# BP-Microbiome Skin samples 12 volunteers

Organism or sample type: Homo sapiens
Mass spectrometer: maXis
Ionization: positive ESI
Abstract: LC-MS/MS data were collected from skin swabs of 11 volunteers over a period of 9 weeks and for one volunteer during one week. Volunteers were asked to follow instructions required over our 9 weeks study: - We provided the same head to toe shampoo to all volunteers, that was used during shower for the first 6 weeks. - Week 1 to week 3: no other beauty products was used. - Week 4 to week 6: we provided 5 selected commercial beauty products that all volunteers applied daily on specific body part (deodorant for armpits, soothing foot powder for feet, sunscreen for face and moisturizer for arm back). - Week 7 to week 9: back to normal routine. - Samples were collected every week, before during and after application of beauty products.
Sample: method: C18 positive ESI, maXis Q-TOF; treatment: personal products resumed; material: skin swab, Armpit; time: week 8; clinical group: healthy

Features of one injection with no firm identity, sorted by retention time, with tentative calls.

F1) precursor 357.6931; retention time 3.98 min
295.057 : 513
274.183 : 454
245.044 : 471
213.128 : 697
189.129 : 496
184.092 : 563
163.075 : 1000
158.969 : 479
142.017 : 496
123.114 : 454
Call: Not annotated.

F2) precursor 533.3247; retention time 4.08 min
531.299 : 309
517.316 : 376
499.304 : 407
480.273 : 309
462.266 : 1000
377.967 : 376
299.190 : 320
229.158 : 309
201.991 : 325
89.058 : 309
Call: [M+NH4]+ of C26H45NO7S; a weak lead is Taurocholic acid, CC(CCC(=O)NCCS(=O)(=O)O)C1CCC2C3C(O)CC4CC(O)CCC4(C)C3CC(O)C12C or something close to it.
Annotated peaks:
  480.273: C26H42NO5S+ (loss of 2 H2O + NH3)
  462.266: C26H40NO4S+ (loss of H9NO3)
  229.158: C16H21O+
Candidates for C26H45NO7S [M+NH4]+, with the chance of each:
  CC(CCC(=O)NCCS(=O)(=O)O)C1CCC2C3CC(O)C4CC(O)CCC4(C)C3CC(O)C12C, p=0.10
  CC(CCC(=O)NCCS(=O)(=O)O)C1CCC2C3(O)CCC4CC(O)CCC4(C)C3CC(O)C12C, p=0.05
  Taurocholic acid, CC(CCC(=O)NCCS(=O)(=O)O)C1CCC2C3C(O)CC4CC(O)CCC4(C)C3CC(O)C12C, p=0.03
  none of these, p=0.82

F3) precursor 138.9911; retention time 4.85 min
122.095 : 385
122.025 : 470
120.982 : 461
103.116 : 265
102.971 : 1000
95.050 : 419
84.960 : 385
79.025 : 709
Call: Likely inorganic or metal-containing ion. This scan alone may not settle the call.

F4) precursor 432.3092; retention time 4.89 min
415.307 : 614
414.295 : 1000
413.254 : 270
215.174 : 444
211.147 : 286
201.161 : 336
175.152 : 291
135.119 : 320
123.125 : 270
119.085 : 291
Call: Tentative composition C26H42NO4+. This scan alone may not settle the call. Some main peaks are unassigned, so the spectrum may be mixed.

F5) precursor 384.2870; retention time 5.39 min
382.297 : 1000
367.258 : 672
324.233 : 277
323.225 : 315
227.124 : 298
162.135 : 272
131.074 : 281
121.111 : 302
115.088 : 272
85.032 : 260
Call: Ion formula C20H38N3O4+; adduct and structure open. This scan alone may not settle the call. Some main peaks are unassigned, so the spectrum may be mixed.

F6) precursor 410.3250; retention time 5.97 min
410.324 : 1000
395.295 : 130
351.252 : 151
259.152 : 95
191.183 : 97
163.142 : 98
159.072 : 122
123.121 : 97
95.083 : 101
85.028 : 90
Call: Tentative composition C24H44NO4+. This scan alone may not settle the call.

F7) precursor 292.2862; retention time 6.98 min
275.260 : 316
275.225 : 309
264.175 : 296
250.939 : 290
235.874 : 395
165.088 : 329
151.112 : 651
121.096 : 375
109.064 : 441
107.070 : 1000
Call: Ion formula C16H38NO3+; adduct and structure open. This scan alone may not settle the call. Some main peaks are unassigned, so the spectrum may be mixed.

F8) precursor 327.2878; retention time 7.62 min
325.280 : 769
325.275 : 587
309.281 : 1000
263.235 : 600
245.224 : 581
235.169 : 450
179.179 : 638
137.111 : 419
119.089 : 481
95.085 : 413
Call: Tentative composition C20H39O3+. This ion alone may not settle the call. Some main peaks are unassigned, so the spectrum may be mixed.

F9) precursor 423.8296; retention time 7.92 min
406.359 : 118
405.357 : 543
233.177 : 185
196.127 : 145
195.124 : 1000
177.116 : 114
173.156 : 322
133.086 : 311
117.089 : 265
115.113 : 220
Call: Fragments with one fitting formula: 115.113 C7H15O+.

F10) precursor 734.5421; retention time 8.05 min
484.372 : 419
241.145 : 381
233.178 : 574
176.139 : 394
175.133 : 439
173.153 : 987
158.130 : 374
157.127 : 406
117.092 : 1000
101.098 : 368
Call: Fragments with one fitting formula: 117.092 C6H13O2+.

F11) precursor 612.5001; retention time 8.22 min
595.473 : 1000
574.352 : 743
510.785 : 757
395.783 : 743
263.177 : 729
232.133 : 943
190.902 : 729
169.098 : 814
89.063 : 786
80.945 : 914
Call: Tentative composition C32H70NO9+. This scan alone may not settle the call. Some main peaks are unassigned, so the spectrum may be mixed.

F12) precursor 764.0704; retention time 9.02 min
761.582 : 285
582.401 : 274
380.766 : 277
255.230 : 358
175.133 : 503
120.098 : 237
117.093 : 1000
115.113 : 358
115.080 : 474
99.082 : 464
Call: Not annotated.

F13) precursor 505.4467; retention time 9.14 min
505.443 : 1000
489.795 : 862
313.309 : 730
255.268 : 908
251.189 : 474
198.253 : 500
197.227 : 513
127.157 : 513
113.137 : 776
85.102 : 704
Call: Fragments with one fitting formula: 85.102 C6H13+.

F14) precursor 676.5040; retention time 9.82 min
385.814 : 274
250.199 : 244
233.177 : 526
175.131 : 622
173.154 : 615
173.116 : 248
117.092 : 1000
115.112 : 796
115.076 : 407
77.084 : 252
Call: Fragments with one fitting formula: 117.092 C6H13O2+.
